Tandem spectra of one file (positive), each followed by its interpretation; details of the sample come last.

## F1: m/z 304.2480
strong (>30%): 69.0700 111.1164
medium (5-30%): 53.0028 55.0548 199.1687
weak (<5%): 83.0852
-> By mass alone: 111.1164 C8H15+, 69.0700 C5H9+. RT 5.8 min.

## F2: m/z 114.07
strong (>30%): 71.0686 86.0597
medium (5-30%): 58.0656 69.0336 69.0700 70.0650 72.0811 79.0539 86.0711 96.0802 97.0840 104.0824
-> Unknown. RT 5.9 min.

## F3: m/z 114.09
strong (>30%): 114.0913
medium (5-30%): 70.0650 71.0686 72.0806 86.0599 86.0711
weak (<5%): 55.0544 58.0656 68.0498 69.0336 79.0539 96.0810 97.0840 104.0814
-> By mass alone: 96.0810 C6H10N+, 86.0711 C3H8N3+, 86.0599 C4H8NO+, 72.0806 C4H10N+, 70.0650 C4H8N+, 69.0336 C4H5O+, 68.0498 C4H6N+, 58.0656 C3H8N+, 55.0544 C4H7+. Often a marker: 70.0650 (proline immonium); isomers are possible. RT 5.9 min.

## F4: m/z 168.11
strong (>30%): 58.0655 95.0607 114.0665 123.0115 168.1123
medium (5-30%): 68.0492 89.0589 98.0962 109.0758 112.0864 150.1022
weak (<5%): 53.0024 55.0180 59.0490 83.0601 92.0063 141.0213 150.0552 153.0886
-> By mass alone: 98.0962 C6H12N+, 58.0655 C3H8N+. RT 5.9 min.

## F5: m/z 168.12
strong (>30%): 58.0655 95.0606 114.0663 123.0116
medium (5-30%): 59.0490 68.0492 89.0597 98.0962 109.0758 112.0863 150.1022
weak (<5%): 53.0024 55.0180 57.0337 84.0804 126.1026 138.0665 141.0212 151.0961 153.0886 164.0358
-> Unknown. RT 5.9 min.

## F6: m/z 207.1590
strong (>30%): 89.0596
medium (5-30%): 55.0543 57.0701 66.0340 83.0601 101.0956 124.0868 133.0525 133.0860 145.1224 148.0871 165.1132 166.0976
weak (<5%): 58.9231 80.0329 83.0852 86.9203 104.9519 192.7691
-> By mass alone: 165.1132 C8H13N4+, 148.0871 C8H10N3+, 145.1224 C8H17O2+, 133.0860 C6H13O3+, 124.0868 C6H10N3+, 89.0596 C4H9O2+, 83.0601 C4H7N2+, 66.0340 C4H4N+, 57.0701 C4H9+. Often a marker: 89.0596 (polyethylene glycol unit); isomers are possible. RT 5.9 min.

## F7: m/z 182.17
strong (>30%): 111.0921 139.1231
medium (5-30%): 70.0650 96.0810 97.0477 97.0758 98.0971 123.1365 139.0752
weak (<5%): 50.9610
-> No annotation. RT 6.0 min.

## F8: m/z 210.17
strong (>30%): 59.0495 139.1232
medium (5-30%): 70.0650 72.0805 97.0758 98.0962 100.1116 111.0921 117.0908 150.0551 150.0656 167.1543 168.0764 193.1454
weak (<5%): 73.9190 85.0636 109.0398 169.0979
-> By mass alone: 167.1543 C10H19N2+, 139.1232 C8H15N2+, 111.0921 C6H11N2+, 97.0758 C5H9N2+. RT 6.0 min.

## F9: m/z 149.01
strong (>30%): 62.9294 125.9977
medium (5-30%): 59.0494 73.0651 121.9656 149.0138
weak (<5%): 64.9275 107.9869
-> No annotation. RT 6.0 min.

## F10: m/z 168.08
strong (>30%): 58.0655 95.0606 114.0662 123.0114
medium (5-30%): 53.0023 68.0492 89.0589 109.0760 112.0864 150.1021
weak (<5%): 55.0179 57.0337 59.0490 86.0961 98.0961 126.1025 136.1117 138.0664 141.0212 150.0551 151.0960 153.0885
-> By mass alone: 68.0492 C4H6N+, 58.0655 C3H8N+. RT 6.0 min.

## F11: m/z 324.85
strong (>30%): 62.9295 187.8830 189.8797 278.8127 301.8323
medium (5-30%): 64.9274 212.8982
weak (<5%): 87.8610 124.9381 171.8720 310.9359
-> Likely inorganic or metal-containing ion. Estimated probability 0.80. RT 6.0 min.

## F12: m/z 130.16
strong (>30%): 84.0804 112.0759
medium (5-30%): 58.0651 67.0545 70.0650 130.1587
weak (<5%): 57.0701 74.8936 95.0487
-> By mass alone: 58.0651 C3H8N+. RT 6.0 min.

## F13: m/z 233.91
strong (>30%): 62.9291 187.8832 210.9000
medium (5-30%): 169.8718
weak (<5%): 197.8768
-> Likely inorganic or metal-containing ion. Estimated probability 0.80. RT 6.0 min.

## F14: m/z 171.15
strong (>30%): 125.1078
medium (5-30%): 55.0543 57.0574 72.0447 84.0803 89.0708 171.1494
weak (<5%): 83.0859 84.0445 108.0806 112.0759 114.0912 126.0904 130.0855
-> By mass alone: 125.1078 C7H13N2+, 89.0708 C3H9N2O+, 84.0803 C5H10N+, 72.0447 C3H6NO+, 55.0543 C4H7+. RT 6.1 min.

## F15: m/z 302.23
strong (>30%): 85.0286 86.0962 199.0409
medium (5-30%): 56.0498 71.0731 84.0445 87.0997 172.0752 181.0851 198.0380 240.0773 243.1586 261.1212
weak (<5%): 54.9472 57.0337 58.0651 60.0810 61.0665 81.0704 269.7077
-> By mass alone: 86.0962 C5H12N+, 85.0286 C4H5O2+, 84.0445 C4H6NO+, 56.0498 C3H6N+. Often a marker: 86.0962 (leucine or isoleucine immonium), 85.0286 (the acylcarnitine marker); isomers are possible. RT 6.1 min.

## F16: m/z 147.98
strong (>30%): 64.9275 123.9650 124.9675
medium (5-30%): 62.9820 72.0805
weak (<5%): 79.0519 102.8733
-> Likely inorganic or metal-containing ion. Estimated probability 0.80. RT 6.1 min.

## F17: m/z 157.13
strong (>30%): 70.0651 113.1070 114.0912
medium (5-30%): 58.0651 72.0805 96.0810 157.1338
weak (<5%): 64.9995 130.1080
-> By mass alone: 113.1070 C6H13N2+. RT 6.1 min.

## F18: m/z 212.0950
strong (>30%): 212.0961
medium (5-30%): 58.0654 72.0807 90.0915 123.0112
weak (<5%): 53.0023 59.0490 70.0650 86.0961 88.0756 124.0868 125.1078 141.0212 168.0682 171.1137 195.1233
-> By mass alone: 90.0915 C4H12NO+, 88.0756 C4H10NO+, 72.0807 C4H10N+, 70.0650 C4H8N+, 59.0490 C3H7O+, 58.0654 C3H8N+. RT 6.1 min.

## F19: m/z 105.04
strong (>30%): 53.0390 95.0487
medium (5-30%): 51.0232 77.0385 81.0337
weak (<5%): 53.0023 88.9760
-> No annotation. RT 6.1 min.

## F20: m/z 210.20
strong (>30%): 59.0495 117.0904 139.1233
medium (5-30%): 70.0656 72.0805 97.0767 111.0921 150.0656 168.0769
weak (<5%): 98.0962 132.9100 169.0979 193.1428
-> No annotation. RT 6.1 min.

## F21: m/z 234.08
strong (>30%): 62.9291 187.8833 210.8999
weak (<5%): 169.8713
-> Likely inorganic or metal-containing ion. Estimated probability 0.80. RT 6.1 min.

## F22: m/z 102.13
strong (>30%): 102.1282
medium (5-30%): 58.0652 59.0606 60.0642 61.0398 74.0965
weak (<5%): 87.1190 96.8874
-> Unassigned. RT 6.1 min.

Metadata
Sample origin: Homo sapiens
Instrument: Q Exactive
Study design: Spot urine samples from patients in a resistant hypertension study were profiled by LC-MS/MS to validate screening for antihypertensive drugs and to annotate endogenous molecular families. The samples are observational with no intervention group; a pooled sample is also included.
Material: urine
Method: pHILIC, Q Exactive, positive mode MS/MS
Extract: chloroform/methanol/water (1:3:1)
Smoking: NonSmoker
Clinical group: resistant hypertension patients
Project: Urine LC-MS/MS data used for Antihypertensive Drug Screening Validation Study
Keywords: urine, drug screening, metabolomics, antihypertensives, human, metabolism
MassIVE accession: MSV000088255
